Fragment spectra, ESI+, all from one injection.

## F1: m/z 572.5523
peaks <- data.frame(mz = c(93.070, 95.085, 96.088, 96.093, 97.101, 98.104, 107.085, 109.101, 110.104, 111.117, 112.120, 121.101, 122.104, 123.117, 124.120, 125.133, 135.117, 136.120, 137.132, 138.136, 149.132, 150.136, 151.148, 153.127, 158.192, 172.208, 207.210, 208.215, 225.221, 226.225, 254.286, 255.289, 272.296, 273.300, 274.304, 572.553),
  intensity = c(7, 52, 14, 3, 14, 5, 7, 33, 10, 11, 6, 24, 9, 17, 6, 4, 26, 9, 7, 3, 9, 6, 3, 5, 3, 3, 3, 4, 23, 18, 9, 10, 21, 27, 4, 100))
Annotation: Low-mass fragments fit 153.127 C10H17O+, 151.148 C11H19+, 149.132 C11H17+, 137.132 C10H17+, 135.117 C10H15+, 125.133 C9H17+, 123.117 C9H15+, 121.101 C9H13+, 111.117 C8H15+, 109.101 C8H13+, 107.085 C8H11+, 97.101 C7H13+, 95.085 C7H11+, 93.070 C7H9+. Eluted at 16.2 min.

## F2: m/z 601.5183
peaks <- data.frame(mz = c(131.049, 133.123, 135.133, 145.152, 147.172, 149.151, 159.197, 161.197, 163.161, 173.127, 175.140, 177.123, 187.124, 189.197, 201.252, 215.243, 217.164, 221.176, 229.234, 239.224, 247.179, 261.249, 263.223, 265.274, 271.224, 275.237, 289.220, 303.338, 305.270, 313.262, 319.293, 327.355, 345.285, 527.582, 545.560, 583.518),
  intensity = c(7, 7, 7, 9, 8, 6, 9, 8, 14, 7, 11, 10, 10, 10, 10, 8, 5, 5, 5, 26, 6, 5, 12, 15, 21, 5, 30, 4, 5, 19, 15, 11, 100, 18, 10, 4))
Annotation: Ion formula C39H69O4+; adduct and structure open. A better scan would help confirm this. Some main peaks are unassigned, so the spectrum may be mixed. Eluted at 16.0 min.

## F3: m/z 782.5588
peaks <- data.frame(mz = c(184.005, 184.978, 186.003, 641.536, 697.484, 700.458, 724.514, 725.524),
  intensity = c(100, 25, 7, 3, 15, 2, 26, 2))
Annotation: Tentative composition C44H79NO8P+. The selected precursor is its M+2 isotope peak. Eluted at 16.3 min.

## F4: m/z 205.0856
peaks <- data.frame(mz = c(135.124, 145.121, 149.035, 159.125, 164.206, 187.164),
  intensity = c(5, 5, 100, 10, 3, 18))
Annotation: Tentative composition C12H13O3+. A better scan would help confirm this. Some main peaks are unassigned, so the spectrum may be mixed. Eluted at 15.9 min.

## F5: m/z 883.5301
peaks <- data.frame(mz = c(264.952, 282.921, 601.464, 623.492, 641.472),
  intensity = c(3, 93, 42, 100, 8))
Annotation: A weak lead: PI 36:3, C45H81O13P, [M+Na]+. Estimated probability 0.53. Eluted at 15.5 min.

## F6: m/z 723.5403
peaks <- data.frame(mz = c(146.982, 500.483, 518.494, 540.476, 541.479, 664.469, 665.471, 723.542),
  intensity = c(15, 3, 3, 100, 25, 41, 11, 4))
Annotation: A weak lead: SM 34:2;O2, C39H77N2O6P, [M+Na]+. Estimated probability 0.53. Eluted at 16.4 min.
Peak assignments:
723.542: C39H77N2NaO6P+ (precursor)
664.469: C36H68NNaO6P+ (loss of C3H9N)
146.982: C2H5NaO4P+

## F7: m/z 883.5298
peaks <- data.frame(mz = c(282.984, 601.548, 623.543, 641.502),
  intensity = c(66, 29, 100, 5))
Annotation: Tentative composition C45H81NaO13P+. A better scan would help confirm this. Eluted at 15.9 min.

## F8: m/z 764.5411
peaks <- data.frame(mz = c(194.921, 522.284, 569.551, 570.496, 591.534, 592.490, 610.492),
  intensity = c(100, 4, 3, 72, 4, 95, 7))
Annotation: Tentative composition C40H79NO10P+. A better scan would help confirm this. Eluted at 16.1 min.

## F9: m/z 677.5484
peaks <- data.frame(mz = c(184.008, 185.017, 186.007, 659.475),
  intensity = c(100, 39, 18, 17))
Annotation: Tentative composition C37H76N2O6P+. The selected precursor is its M+2 isotope peak. Eluted at 16.0 min.

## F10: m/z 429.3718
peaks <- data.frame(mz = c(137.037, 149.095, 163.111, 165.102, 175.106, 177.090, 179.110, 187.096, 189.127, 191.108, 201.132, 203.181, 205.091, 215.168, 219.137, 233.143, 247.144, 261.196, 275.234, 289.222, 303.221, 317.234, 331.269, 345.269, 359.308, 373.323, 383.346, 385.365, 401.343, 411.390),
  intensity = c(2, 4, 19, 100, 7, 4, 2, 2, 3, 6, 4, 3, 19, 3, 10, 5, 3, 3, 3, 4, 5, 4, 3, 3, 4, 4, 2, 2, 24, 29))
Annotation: Ion formula C29H49O2+; adduct and structure open. A better scan would help confirm this. Some main peaks are unassigned, so the spectrum may be mixed. Eluted at 15.9 min.

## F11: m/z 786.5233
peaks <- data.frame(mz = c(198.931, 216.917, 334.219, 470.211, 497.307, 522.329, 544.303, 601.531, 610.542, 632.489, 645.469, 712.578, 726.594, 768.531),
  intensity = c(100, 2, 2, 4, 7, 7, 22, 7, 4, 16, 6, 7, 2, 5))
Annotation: Tentative composition C40H78NNaO10P+. Eluted at 16.3 min.

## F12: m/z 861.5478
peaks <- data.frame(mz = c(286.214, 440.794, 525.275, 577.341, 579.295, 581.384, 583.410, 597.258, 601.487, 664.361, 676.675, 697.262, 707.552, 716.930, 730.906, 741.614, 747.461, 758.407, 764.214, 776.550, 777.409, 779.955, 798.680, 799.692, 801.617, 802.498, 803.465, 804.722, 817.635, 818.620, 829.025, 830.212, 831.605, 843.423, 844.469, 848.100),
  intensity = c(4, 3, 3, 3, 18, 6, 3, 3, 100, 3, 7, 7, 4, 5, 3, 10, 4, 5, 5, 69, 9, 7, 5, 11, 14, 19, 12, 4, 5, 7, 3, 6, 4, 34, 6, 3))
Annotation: Tentative composition C45H82O13P+. A better scan would help confirm this. Eluted at 15.6 min.

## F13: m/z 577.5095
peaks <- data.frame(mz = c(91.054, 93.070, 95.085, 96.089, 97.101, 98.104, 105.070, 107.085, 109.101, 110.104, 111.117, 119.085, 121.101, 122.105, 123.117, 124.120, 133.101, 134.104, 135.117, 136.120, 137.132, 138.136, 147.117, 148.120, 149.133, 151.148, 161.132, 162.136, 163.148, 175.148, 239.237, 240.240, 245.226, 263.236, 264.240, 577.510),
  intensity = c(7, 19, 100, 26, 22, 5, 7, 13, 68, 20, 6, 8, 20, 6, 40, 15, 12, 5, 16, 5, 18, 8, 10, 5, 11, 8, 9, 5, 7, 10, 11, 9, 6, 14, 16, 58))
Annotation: Tentative composition C37H67O4+. Eluted at 15.4 min.

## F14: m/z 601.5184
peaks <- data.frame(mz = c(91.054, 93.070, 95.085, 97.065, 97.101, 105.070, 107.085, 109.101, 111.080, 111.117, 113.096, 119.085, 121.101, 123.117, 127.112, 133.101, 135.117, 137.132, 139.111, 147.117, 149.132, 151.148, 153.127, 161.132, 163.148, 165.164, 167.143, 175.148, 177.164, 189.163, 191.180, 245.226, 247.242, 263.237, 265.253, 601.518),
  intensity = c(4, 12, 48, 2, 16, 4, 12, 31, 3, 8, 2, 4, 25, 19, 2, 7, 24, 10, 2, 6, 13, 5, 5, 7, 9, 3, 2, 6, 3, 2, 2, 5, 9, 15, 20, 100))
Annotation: Ion C39H69O4+, likely [M+H-H2O]+ of C39H70O5; structure open. Estimated probability 0.84. Eluted at 15.5 min.
Peak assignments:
601.518: C39H69O4+ (precursor)
265.253: C18H33O+
263.237: C18H31O+
247.242: C18H31+
245.226: C18H29+
189.163: C14H21+
177.164: C13H21+
175.148: C13H19+
165.164: C12H21+
163.148: C12H19+
161.132: C12H17+
153.127: C10H17O+
151.148: C11H19+
149.132: C11H17+
147.117: C11H15+
137.132: C10H17+
135.117: C10H15+
133.101: C10H13+
123.117: C9H15+
121.101: C9H13+
119.085: C9H11+
111.117: C8H15+
111.080: C7H11O+
109.101: C8H13+
107.085: C8H11+
105.070: C8H9+
97.101: C7H13+
97.065: C6H9O+
95.085: C7H11+
93.070: C7H9+
91.054: C7H7+

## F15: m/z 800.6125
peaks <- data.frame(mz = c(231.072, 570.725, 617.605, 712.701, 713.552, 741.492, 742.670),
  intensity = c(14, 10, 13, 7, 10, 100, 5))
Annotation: Tentative composition C45H87NO8P+. A better scan would help confirm this. Some main peaks are unassigned, so the spectrum may be mixed. Eluted at 16.1 min.

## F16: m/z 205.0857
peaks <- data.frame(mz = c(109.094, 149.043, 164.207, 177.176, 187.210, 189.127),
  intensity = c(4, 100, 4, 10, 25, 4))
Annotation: Tentative composition C12H13O3+. A better scan would help confirm this. Some main peaks are unassigned, so the spectrum may be mixed. Eluted at 15.5 min.

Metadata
Organism or sample type: Homo sapiens
Instrument: LTQ Velos ETD
Method: LC-MS/MS lipidomics positive mode
Material: blood plasma
Clinical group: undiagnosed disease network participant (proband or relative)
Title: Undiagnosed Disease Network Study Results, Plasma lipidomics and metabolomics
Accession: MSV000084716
